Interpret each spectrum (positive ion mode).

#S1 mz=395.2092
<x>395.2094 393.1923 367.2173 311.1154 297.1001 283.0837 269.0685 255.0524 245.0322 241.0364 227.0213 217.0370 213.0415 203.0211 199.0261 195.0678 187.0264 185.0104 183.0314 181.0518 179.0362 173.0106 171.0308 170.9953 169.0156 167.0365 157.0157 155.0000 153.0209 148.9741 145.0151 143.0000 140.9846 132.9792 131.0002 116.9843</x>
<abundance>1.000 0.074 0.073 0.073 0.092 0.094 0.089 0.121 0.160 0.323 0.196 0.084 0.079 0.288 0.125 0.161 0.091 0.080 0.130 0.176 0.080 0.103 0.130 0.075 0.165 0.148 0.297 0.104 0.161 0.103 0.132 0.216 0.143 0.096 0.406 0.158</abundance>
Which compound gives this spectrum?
Reads as metal adduct ion. Retention 9.4 min.

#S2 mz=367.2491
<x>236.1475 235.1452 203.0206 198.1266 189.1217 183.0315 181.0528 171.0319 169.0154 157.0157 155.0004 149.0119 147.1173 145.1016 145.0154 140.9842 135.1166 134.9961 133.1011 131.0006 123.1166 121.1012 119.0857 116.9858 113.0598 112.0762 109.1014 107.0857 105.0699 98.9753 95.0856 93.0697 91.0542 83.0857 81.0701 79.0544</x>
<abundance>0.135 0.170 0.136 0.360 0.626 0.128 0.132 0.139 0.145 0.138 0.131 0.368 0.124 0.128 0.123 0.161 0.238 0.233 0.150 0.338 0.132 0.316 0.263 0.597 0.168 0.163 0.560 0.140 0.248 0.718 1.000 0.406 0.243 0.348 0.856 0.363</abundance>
<assignment>"" "" "" "" "" "" "" "" "" "" "" "" "C11H15+" "C11H13+" "" "" "" "" "C10H13+" "" "C9H15+" "" "C9H11+" "" "C6H9O2+" "" "C8H13+" "C8H11+" "C8H9+" "" "C7H11+" "C7H9+" "C7H7+" "C6H11+" "C6H9+" "C6H7+"</assignment>
Annotation?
Tentative composition C21H35O5+. A better scan would help confirm this. Retention 9.4 min.

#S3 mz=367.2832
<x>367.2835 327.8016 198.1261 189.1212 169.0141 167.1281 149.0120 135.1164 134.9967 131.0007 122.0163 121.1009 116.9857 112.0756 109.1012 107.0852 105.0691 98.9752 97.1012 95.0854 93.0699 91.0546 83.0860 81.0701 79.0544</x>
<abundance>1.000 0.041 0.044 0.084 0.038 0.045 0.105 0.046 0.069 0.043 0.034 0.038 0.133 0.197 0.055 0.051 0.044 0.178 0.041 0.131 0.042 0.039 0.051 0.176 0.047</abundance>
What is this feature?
Fragments with one fitting formula: 112.0756 C6H10NO+, 109.1012 C8H13+, 107.0852 C8H11+, 97.1012 C7H13+, 95.0854 C7H11+, 93.0699 C7H9+, 91.0546 C7H7+, 83.0860 C6H11+, 81.0701 C6H9+, 79.0544 C6H7+. Commonly read as 91.0546 (benzyl or tropylium), though other structures fit. No formula scored well. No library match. Retention 9.4 min.

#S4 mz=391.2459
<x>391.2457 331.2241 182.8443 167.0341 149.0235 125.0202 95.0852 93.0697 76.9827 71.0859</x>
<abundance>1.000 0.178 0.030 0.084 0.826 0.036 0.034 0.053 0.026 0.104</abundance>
<assignment>"C21H36NaO5+ precursor" "C19H32NaO3+ (loss of C2H4O2)" "" "C8H7O4+" "C8H5O3+" "C4H6NaO3+" "C7H11+" "C7H9+" "" "C5H11+"</assignment>
Which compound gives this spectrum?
Ion C21H36NaO5+, likely [M+Na]+ of C21H36O5; structure open. Retention 9.5 min.
Candidates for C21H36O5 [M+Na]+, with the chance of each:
- 0.10 1,2r-diacetoxy-4r-hydroxy-n-heptadeca-16-yne, C#CCCCCCCCCCCCC(O)CC(COC(C)=O)OC(C)=O
- 0.10 [(2R,4R)-2-acetyloxy-1-hydroxyheptadec-16-yn-4-yl] acetate, C#CCCCCCCCCCCCC(CC(CO)OC(C)=O)OC(C)=O
- 0.04 1,4r-diacetoxy-2r-hydroxy-n-heptadec-16-yne, C#CCCCCCCCCCCCC(CC(O)COC(C)=O)OC(C)=O
- 0.76 other

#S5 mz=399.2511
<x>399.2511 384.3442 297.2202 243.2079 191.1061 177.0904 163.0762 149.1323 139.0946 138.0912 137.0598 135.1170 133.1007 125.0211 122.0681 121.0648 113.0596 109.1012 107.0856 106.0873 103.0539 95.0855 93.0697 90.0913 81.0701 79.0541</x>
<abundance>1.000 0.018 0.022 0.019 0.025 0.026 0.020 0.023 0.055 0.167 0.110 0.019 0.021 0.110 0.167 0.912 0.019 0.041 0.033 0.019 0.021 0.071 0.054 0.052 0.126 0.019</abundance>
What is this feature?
Fragments with one fitting formula: 138.0912 C8H12NO+, 137.0598 C8H9O2+, 121.0648 C8H9O+, 95.0855 C7H11+, 93.0697 C7H9+, 90.0913 C4H12NO+, 81.0701 C6H9+. No formula scored well. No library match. Retention 9.5 min.

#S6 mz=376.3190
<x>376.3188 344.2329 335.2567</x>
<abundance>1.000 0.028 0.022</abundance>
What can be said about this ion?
Ion formula C22H43NNaO2+; adduct and structure open. This ion alone may not settle the call. Retention 9.5 min.

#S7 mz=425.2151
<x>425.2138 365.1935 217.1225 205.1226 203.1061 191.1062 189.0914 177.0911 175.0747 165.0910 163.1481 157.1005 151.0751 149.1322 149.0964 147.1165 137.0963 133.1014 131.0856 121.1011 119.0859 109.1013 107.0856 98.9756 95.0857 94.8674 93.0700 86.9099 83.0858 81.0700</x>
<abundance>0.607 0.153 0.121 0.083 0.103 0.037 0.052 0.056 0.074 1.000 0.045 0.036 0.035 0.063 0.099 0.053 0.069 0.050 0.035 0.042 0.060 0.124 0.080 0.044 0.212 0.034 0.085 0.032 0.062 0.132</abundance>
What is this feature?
Losses from the precursor: C2H4O2 to 365.1935. Fragments with one fitting formula: 149.1322 C11H17+, 149.0964 C10H13O+, 147.1165 C11H15+, 137.0963 C9H13O+, 119.0859 C9H11+, 109.1013 C8H13+, 107.0856 C8H11+, 95.0857 C7H11+, 93.0700 C7H9+, 83.0858 C6H11+, 81.0700 C6H9+. Tentative formulas, best first: C26H33O3S+, score 0.39; C20H34NaO8+, score 0.27. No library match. Retention 9.6 min.

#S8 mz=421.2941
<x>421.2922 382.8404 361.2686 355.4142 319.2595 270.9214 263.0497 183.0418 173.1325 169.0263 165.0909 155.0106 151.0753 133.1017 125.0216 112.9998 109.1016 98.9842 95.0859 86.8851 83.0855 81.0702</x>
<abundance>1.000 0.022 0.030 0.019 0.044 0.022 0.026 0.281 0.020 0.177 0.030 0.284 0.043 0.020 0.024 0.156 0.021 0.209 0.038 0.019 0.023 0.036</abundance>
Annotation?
Fragments with one fitting formula: 173.1325 C13H17+, 133.1017 C10H13+, 109.1016 C8H13+, 95.0859 C7H11+, 83.0855 C6H11+, 81.0702 C6H9+. No formula scored well. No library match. Retention 9.6 min.

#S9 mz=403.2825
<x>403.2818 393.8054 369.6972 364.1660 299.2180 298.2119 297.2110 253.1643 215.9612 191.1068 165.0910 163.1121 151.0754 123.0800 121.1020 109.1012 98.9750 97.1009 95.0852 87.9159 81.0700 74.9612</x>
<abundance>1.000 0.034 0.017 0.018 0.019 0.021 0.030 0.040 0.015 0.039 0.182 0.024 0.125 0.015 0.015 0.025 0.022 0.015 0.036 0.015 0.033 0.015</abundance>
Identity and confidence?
Fragments with one fitting formula: 163.1121 C11H15O+, 151.0754 C9H11O2+, 123.0800 C8H11O+, 109.1012 C8H13+, 97.1009 C7H13+, 95.0852 C7H11+, 81.0700 C6H9+. No formula scored well. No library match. Retention 9.7 min.

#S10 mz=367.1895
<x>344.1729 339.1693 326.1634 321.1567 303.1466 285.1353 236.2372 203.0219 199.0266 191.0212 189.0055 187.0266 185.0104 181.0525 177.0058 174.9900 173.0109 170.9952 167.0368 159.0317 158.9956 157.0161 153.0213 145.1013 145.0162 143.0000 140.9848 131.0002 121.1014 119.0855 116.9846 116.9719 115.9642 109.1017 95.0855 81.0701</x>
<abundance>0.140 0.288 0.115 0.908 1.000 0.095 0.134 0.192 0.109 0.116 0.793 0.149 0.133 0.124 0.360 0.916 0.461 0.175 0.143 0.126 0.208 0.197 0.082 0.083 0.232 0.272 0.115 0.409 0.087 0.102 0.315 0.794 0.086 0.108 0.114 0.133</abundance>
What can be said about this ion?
Fragments with one fitting formula: 145.1013 C11H13+, 119.0855 C9H11+, 109.1017 C8H13+, 95.0855 C7H11+, 81.0701 C6H9+. No formula scored well. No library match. Retention 9.7 min.

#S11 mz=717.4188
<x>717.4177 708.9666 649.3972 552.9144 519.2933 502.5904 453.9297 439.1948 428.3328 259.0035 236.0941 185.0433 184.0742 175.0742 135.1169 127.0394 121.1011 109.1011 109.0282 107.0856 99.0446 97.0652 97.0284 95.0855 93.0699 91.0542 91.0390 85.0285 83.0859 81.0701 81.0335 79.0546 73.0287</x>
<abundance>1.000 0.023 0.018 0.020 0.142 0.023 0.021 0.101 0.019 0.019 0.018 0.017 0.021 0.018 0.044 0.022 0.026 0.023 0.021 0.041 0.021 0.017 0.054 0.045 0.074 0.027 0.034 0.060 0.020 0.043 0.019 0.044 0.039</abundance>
<assignment>"C38H62NaO11+ precursor" "" "" "" "C27H44NaO8+" "" "" "" "" "" "" "" "" "" "" "C6H7O3+" "" "C8H13+" "C6H5O2+" "C8H11+" "C5H7O2+" "C6H9O+" "C5H5O2+" "C7H11+" "C7H9+" "C7H7+" "C3H7O3+" "C4H5O2+" "C6H11+" "C6H9+" "C5H5O+" "C6H7+" "C3H5O2+"</assignment>
What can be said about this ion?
Ion C38H62NaO11+, likely [M+Na]+ of C38H62O11; structure open. Retention 9.8 min.

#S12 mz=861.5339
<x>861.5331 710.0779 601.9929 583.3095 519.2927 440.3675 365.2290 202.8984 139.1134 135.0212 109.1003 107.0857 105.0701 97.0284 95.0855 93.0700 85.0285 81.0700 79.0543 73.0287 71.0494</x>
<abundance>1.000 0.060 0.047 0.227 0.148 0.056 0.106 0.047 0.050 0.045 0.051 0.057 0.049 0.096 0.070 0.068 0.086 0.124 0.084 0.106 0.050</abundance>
<assignment>"C46H78NaO13+ precursor" "" "" "" "C27H44NaO8+" "" "C19H34NaO5+" "" "" "" "C8H13+" "C8H11+" "C8H9+" "C5H5O2+" "C7H11+" "C7H9+" "C4H5O2+" "C6H9+" "C6H7+" "C3H5O2+" "C4H7O+"</assignment>
What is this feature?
Ion C46H78NaO13+, likely [M+Na]+ of C46H78O13; structure open. A better scan would help confirm this. Retention 9.8 min.

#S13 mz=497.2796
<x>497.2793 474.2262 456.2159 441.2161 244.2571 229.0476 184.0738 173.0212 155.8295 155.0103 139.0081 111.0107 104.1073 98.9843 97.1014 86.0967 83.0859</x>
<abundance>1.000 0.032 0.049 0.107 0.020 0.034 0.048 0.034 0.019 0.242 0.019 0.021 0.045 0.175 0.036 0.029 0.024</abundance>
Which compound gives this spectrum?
Losses from the precursor: C4H8 to 441.2161. Fragments with one fitting formula: 104.1073 C5H14NO+, 97.1014 C7H13+, 86.0967 C5H12N+, 83.0859 C6H11+. Commonly read as 104.1073 (choline), though other structures fit. No formula scored well. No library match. Retention 9.8 min.

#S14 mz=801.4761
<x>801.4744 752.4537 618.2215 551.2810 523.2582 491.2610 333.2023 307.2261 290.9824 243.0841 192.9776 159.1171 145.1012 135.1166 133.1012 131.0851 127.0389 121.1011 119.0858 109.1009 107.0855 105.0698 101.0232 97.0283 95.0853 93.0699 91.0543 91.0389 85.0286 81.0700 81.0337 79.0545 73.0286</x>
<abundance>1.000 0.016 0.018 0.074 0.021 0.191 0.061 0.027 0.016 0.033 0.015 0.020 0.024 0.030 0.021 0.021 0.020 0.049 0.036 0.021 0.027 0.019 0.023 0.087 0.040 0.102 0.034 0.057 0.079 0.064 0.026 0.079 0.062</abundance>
<assignment>"C43H70NaO12+ precursor" "" "" "C27H44NaO10+" "" "C25H40NaO8+" "" "C19H31O3+" "" "C9H16NaO6+" "" "C12H15+" "C11H13+" "" "C10H13+" "C10H11+" "C6H7O3+" "" "C9H11+" "C8H13+" "C8H11+" "C8H9+" "C4H5O3+" "C5H5O2+" "C7H11+" "C7H9+" "C7H7+" "C3H7O3+" "C4H5O2+" "C6H9+" "C5H5O+" "C6H7+" "C3H5O2+"</assignment>
Annotation?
Ion C43H70NaO12+, likely [M+Na]+ of C43H70O12; structure open. Retention 9.9 min.

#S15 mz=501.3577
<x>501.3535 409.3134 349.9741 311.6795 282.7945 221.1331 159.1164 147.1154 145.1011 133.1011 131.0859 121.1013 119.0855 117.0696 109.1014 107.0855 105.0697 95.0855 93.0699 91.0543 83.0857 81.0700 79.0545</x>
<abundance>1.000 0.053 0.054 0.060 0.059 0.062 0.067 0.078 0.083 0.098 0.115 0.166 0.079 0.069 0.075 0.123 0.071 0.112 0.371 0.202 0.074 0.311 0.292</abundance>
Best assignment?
Tentative formulas, best first: C31H49O5+, score 0.87. Under C31H49O5+: main product ions: 221.1331 C17H17+, 159.1164 C12H15+, 145.1011 C11H13+, 133.1011 C10H13+, 131.0859 C10H11+, 119.0855 C9H11+, 117.0696 C9H9+, 109.1014 C8H13+, 107.0855 C8H11+, 105.0697 C8H9+, 95.0855 C7H11+, 93.0699 C7H9+, 91.0543 C7H7+, 83.0857 C6H11+, 81.0700 C6H9+, 79.0545 C6H7+. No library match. Retention 9.9 min.

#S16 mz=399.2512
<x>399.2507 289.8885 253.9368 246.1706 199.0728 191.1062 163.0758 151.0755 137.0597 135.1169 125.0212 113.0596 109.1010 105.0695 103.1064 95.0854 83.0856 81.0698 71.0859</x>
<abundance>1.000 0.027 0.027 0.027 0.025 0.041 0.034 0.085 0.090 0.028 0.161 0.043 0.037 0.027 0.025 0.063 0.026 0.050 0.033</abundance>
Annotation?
Fragments with one fitting formula: 151.0755 C9H11O2+, 113.0596 C6H9O2+, 109.1010 C8H13+, 105.0695 C8H9+, 95.0854 C7H11+, 83.0856 C6H11+, 81.0698 C6H9+, 71.0859 C5H11+. Tentative formulas, best first: C23H36NaO4+, score 0.15. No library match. Retention 9.9 min.

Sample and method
Listed for the study as a whole: Homo sapiens, Solanum lycopersicum
Mass spectrometer: Q Exactive
Extract: 70/30 methanol/water, SPE
Material: mixture of extracts
Group: mixture percent fecal 1_fecal 2_tomato_serum: 20_20_40_20
Method: C18-polar chromatography, positive mode, Q Exactive
Project: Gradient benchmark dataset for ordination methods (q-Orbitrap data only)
